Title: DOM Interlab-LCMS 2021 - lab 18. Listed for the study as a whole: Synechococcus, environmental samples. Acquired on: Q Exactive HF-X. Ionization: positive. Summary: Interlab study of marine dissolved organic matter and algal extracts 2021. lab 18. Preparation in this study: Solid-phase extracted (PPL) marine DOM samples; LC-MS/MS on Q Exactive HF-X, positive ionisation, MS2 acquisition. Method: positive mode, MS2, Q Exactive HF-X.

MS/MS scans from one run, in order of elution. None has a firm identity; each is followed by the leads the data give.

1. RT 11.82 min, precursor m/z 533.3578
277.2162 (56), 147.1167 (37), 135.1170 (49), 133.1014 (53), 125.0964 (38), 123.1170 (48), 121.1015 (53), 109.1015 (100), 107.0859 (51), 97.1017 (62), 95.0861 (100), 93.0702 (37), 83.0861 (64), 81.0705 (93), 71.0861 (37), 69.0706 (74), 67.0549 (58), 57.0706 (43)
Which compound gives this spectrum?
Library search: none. No formula scored well. Fragments with one fitting formula: 147.1167 C11H15+, 135.1170 C10H15+, 133.1014 C10H13+, 123.1170 C9H15+, 121.1015 C9H13+, 109.1015 C8H13+, 107.0859 C8H11+, 97.1017 C7H13+, 95.0861 C7H11+, 93.0702 C7H9+, 83.0861 C6H11+, 81.0705 C6H9+, 71.0861 C5H11+, 69.0706 C5H9+, 67.0549 C5H7+, 57.0706 C4H9+.

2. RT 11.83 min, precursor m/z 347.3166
151.0966 (46, C6H15O4+ (C14H28 lost)), 149.1328 (9, C11H17+ (C9H26O4 lost)), 135.1169 (11, C10H15+), 133.0860 (23), 123.1171 (9, C9H15+), 121.1014 (13, C9H13+), 109.1015 (12, C8H13+), 107.0859 (9, C8H11+), 97.1018 (10, C7H13+), 95.0861 (19, C7H11+), 93.0704 (10, C7H9+), 89.0603 (100), 85.1017 (20, C6H13+), 81.0705 (15, C6H9+), 71.0862 (26, C5H11+), 69.0706 (8, C5H9+), 67.0549 (10, C5H7+), 57.0706 (30, C4H9+)
Which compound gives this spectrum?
Tentatively 2-[2-(2-tetradecoxyethoxy)ethoxy]ethanol, CCCCCCCCCCCCCCOCCOCCOCCO or a related isomer (C20H42O4, [M+H]+). Likely class: Organooxygen compounds.
Ranked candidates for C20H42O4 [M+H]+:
- 2-[2-(2-tetradecoxyethoxy)ethoxy]ethanol, CCCCCCCCCCCCCCOCCOCCOCCO, p=0.65
- something else, p=0.35

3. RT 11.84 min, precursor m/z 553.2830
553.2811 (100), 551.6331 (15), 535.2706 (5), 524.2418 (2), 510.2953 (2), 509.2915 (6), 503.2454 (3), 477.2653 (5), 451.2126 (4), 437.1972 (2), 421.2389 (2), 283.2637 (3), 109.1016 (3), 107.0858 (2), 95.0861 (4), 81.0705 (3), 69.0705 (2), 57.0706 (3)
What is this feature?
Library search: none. No formula scored well. Neutral losses: H2O to 535.2706, CO2 to 509.2915, C5H8O4 to 421.2389. Fragments with one fitting formula: 109.1016 C8H13+, 107.0858 C8H11+, 95.0861 C7H11+, 81.0705 C6H9+, 69.0705 C5H9+, 57.0706 C4H9+.
